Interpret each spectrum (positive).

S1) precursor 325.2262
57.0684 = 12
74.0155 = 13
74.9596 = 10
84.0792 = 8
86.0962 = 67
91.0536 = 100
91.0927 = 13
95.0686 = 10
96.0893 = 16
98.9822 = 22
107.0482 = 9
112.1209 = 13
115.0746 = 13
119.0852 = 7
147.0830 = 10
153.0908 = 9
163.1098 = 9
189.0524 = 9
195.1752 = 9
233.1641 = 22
Likely Denatonium, CC[N+](CC)(CC(=O)Nc1c(C)cccc1C)Cc1ccccc1 (C21H29N2O, [M]+). Eluted at 837 s.
Annotated peaks: 57.0684 = C4H9+; 84.0792 = C5H10N+; 86.0962 = C5H12N+; 91.0536 = C7H7+ benzyl/tropylium; 107.0482 = C7H7O+; 119.0852 = C9H11+; 163.1098 = C11H15O+; 195.1752 = C13H23O+; 233.1641 = C14H21N2O+
Chance of each structure for C21H29N2O [M]+: Denatonium, CC[N+](CC)(CC(=O)Nc1c(C)cccc1C)Cc1ccccc1 0.83; something else 0.17

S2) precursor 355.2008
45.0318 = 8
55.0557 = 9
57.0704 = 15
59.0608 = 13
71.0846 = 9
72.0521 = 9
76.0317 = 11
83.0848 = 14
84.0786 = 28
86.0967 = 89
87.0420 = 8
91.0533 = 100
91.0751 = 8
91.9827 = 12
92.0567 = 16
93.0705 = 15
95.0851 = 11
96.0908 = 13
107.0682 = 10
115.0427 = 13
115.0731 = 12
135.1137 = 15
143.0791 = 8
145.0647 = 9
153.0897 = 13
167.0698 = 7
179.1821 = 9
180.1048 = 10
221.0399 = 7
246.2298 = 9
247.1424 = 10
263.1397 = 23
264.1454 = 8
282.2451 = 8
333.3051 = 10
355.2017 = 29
Tentative composition C21H27N2O3+. Eluted at 838 s.
Annotated peaks: 45.0318 = C2H5O+; 57.0704 = C4H9+; 59.0608 = C2H7N2+; 71.0846 = C5H11+; 83.0848 = C6H11+; 86.0967 = C5H12N+; 87.0420 = C4H7O2+; 91.0533 = C7H7+; 91.0751 = C4H11O2+; 93.0705 = C7H9+; 95.0851 = C7H11+; 107.0682 = C4H11O3+; 135.1137 = C5H15N2O2+; 145.0647 = C10H9O+; 153.0897 = C9H13O2+; 167.0698 = C9H11O3+; 247.1424 = C14H19N2O2+; 355.2017 = precursor

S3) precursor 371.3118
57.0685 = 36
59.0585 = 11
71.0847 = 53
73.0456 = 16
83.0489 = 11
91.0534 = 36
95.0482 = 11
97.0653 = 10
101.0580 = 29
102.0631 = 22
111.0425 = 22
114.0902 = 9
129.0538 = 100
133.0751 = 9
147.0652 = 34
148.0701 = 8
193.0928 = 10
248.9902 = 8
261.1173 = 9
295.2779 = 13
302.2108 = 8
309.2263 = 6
Likely Di(2-ethylhexyl) adipate, CCCCC(CC)COC(=O)CCCCC(=O)OCC(CC)CCCC (C22H42O4, [M+H]+). Eluted at 839 s.
Annotated peaks: 57.0685 = C4H9+ (piece *CCCC); 71.0847 = C5H11+; 83.0489 = C5H7O+; 91.0534 = C7H7+; 95.0482 = C6H7O+; 97.0653 = C6H9O+; 101.0580 = C5H9O2+; 111.0425 = C6H7O2+; 129.0538 = C6H9O3+; 147.0652 = C6H11O4+
Chance of each structure for C22H42O4 [M+H]+: Di(2-ethylhexyl) adipate, CCCCC(CC)COC(=O)CCCCC(=O)OCC(CC)CCCC 0.82; something else 0.18

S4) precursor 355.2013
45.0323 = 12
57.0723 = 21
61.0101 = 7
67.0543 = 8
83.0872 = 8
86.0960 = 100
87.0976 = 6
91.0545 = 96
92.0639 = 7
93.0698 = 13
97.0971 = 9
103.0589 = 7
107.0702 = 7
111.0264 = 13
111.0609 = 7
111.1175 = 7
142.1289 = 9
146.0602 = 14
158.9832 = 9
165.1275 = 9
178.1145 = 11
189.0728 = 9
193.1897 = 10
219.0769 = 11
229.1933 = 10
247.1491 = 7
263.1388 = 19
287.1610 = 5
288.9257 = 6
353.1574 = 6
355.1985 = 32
Tentative composition C21H27N2O3+. This scan alone may not settle the call. Eluted at 842 s.
Annotated peaks: 45.0323 = C2H5O+; 67.0543 = C5H7+; 86.0960 = C5H12N+; 91.0545 = C7H7+; 93.0698 = C7H9+; 107.0702 = C4H11O3+; 111.1175 = C8H15+; 146.0602 = C9H8NO+; 165.1275 = C11H17O+; 219.0769 = C11H11N2O3+; 229.1933 = C17H25+; 247.1491 = C19H19+; 263.1388 = C14H19N2O3+; 287.1610 = C18H23O3+; 355.1985 = precursor

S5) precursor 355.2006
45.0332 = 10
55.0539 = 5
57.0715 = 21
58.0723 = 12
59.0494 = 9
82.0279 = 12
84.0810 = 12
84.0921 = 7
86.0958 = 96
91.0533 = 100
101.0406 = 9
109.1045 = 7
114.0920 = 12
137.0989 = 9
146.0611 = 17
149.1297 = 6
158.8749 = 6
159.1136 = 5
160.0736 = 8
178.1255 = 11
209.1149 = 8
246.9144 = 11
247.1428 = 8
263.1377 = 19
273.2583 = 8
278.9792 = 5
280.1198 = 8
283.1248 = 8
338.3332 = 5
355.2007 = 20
Tentative composition C21H27N2O3+. Eluted at 843 s.
Annotated peaks: 45.0332 = C2H5O+; 55.0539 = C4H7+; 59.0494 = C3H7O+; 82.0279 = C4H4NO+; 84.0810 = C5H10N+; 86.0958 = C5H12N+; 91.0533 = C7H7+; 114.0920 = C6H12NO+; 146.0611 = C9H8NO+; 159.1136 = C7H15N2O2+; 160.0736 = C10H10NO+; 209.1149 = C12H17O3+; 247.1428 = C14H19N2O2+; 263.1377 = C14H19N2O3+; 355.2007 = precursor

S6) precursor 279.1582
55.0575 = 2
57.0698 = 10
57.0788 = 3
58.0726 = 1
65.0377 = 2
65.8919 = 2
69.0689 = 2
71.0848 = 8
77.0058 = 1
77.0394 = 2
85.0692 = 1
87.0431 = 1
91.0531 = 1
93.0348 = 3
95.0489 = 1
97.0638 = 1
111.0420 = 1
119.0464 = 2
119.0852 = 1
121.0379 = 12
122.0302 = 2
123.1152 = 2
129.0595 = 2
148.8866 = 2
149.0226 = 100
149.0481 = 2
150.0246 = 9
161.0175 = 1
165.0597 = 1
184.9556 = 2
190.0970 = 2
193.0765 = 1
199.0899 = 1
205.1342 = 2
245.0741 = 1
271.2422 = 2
[M+H]+ of C16H22O4; a weak lead is Dibutyl phthalate, CCCCOC(=O)c1ccccc1C(=O)OCCCC or something close to it. Eluted at 845 s.
Annotated peaks: 57.0698 = C4H9+; 71.0848 = C5H11+; 149.0226 = C8H5O3+
Chance of each structure for C16H22O4 [M+H]+: Octyl hydrogen phthalate, CCCCCCCCOC(=O)c1ccccc1C(=O)O 0.21; Diisobutyl phthalate, CC(C)COC(=O)c1ccccc1C(=O)OCC(C)C 0.07; Dibutyl phthalate, CCCCOC(=O)c1ccccc1C(=O)OCCCC 0.07; something else 0.65

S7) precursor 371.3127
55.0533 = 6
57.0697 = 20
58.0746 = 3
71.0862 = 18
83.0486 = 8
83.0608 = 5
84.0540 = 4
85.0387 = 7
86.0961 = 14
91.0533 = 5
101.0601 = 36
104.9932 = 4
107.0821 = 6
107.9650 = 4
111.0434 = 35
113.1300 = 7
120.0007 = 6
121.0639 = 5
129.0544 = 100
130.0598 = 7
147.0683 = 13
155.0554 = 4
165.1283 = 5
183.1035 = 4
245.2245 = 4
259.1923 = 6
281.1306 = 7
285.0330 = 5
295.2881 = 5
Small ions: 86.0961 C5H12N+, 85.0387 C3H5N2O+, 71.0862 C5H11+, 57.0697 C4H9+, 55.0533 C4H7+. No formula scored well. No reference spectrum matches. Eluted at 846 s.

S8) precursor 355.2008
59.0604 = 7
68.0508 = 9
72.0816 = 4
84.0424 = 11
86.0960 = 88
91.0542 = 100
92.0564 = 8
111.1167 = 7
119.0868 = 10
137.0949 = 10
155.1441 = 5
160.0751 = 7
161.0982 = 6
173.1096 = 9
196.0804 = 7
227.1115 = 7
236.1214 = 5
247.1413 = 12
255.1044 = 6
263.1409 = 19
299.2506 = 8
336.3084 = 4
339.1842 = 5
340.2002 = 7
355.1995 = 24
Tentative composition C21H27N2O3+. This scan alone may not settle the call. Eluted at 846 s.
Annotated peaks: 59.0604 = C2H7N2+; 68.0508 = C4H6N+; 84.0424 = C4H6NO+; 86.0960 = C5H12N+; 91.0542 = C7H7+; 111.1167 = C8H15+; 137.0949 = C9H13O+; 160.0751 = C10H10NO+; 247.1413 = C14H19N2O2+; 263.1409 = C19H19O+; 355.1995 = precursor

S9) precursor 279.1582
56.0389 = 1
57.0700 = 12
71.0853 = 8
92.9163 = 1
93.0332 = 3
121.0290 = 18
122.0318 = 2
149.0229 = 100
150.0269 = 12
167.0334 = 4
Likely formula C16H22O4 ([M+H]+, ion C16H23O4+). Likely class: Benzene and substituted derivatives. Eluted at 847 s.
Annotated peaks: 57.0700 = C4H9+; 71.0853 = C5H11+; 121.0290 = C7H5O2+; 149.0229 = C8H5O3+; 167.0334 = C8H7O4+
Chance of each structure for C16H22O4 [M+H]+: Dibutyl phthalate, CCCCOC(=O)c1ccccc1C(=O)OCCCC 0.30; Diisobutyl phthalate, CC(C)COC(=O)c1ccccc1C(=O)OCC(C)C 0.15; MEHP, CCCCC(CC)COC(=O)c1ccccc1C(=O)O 0.03; something else 0.52

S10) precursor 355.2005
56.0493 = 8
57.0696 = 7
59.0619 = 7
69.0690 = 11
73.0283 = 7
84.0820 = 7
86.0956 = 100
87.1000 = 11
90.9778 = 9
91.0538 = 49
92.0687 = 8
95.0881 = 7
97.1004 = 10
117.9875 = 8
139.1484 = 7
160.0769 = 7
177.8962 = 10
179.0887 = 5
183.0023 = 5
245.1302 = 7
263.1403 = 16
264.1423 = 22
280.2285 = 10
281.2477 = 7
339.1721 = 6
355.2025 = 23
Tentative composition C21H27N2O3+. This scan alone may not settle the call. Eluted at 847 s.
Annotated peaks: 56.0493 = C3H6N+; 57.0696 = C4H9+; 69.0690 = C5H9+; 73.0283 = C3H5O2+; 84.0820 = C5H10N+; 86.0956 = C5H12N+; 91.0538 = C7H7+; 92.0687 = C3H10NO2+; 97.1004 = C7H13+; 139.1484 = C10H19+; 245.1302 = C19H17+; 339.1721 = C20H23N2O3+; 355.2025 = precursor

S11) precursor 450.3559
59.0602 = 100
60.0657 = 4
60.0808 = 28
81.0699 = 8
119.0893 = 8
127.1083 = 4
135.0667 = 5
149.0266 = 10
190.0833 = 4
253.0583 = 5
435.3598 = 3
Small ions: 81.0699 C6H9+, 60.0808 C3H10N+, 59.0602 C2H7N2+. No formula scored well. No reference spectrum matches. Eluted at 847 s.

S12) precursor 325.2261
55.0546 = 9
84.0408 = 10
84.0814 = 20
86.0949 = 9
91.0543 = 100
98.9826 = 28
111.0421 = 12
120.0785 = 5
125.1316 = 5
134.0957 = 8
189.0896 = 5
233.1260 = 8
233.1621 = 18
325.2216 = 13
Likely Denatonium, CC[N+](CC)(CC(=O)Nc1c(C)cccc1C)Cc1ccccc1 (C21H29N2O, [M]+). Eluted at 850 s.
Annotated peaks: 55.0546 = C4H7+; 84.0814 = C5H10N+; 86.0949 = C5H12N+; 91.0543 = C7H7+ benzyl/tropylium; 125.1316 = C9H17+; 134.0957 = C9H12N+; 233.1621 = C14H21N2O+
Chance of each structure for C21H29N2O [M]+: Denatonium, CC[N+](CC)(CC(=O)Nc1c(C)cccc1C)Cc1ccccc1 0.85; something else 0.15

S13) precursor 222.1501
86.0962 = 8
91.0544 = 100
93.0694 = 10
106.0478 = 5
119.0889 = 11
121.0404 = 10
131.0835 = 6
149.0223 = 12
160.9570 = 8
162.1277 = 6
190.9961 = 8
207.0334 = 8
Tentative composition C13H20NO2+. Eluted at 853 s.
Annotated peaks: 86.0962 = C5H12N+; 91.0544 = C7H7+; 93.0694 = C7H9+; 131.0835 = C10H11+; 162.1277 = C11H16N+

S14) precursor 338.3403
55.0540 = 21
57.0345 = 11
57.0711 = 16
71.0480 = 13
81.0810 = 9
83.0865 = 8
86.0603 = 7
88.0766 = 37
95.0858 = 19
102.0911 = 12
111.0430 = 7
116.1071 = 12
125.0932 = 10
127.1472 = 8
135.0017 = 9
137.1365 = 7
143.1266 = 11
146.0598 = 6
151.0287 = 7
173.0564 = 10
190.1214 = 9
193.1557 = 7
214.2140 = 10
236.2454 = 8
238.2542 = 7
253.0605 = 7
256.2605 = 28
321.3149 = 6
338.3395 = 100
Likely formula C22H43NO ([M+H]+, ion C22H44NO+). Eluted at 853 s.
Annotated peaks: 55.0540 = C4H7+; 57.0345 = C3H5O+; 57.0711 = C4H9+; 71.0480 = C4H7O+; 83.0865 = C6H11+; 86.0603 = C4H8NO+; 88.0766 = C4H10NO+; 95.0858 = C7H11+; 102.0911 = C5H12NO+; 116.1071 = C6H14NO+; 127.1472 = C9H19+; 214.2140 = C13H28NO+; 238.2542 = C16H32N+; 256.2605 = C16H34NO+; 321.3149 = C22H41O+; 338.3395 = precursor
Chance of each structure for C22H43NO [M+H]+: N-[(Z)-octadec-9-enyl]butanamide, CCCCCCCCC=CCCCCCCCCNC(=O)CCC 0.15; something else 0.85

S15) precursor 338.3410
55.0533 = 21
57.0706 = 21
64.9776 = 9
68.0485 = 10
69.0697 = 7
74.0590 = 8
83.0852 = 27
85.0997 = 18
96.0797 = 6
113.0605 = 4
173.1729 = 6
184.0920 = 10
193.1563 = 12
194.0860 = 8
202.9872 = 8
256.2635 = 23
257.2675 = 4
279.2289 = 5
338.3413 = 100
Tentative composition C22H44NO+. Eluted at 854 s.
Annotated peaks: 55.0533 = C4H7+; 57.0706 = C4H9+; 68.0485 = C4H6N+; 69.0697 = C5H9+; 74.0590 = C3H8NO+; 83.0852 = C6H11+; 85.0997 = C6H13+; 96.0797 = C6H10N+; 256.2635 = C16H34NO+; 338.3413 = precursor
Chance of each structure for C22H43NO [M+H]+: N-cyclohexylhexadecanamide, CCCCCCCCCCCCCCCC(=O)NC1CCCCC1 0.11; something else 0.89

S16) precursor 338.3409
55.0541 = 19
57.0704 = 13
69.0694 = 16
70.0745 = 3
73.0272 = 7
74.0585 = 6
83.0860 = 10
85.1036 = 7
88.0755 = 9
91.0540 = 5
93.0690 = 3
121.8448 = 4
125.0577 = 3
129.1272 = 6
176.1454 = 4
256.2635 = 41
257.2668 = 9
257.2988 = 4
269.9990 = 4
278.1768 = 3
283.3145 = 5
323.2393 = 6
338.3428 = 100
Tentative composition C22H44NO+. Eluted at 855 s.
Annotated peaks: 55.0541 = C4H7+; 57.0704 = C4H9+; 69.0694 = C5H9+; 74.0585 = C3H8NO+; 83.0860 = C6H11+; 88.0755 = C4H10NO+; 91.0540 = C7H7+; 93.0690 = C7H9+; 129.1272 = C8H17O+; 256.2635 = C16H34NO+; 338.3428 = precursor
Chance of each structure for C22H43NO [M+H]+: N-cyclohexylhexadecanamide, CCCCCCCCCCCCCCCC(=O)NC1CCCCC1 0.13; something else 0.87

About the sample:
Species: Nepenthes x ventrata
Mass spectrometer: Bruker Daltonics maXis series
Preparation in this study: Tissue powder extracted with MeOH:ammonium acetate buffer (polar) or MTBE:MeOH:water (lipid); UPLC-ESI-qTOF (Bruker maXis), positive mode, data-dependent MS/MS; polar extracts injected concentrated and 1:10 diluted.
Run details: treatment: fed Drosophila melanogaster; extract: non-polar (MTBE); method: diluted 1:10 injection, positive mode; time: 72 h; material: pitcher tissue
Dataset: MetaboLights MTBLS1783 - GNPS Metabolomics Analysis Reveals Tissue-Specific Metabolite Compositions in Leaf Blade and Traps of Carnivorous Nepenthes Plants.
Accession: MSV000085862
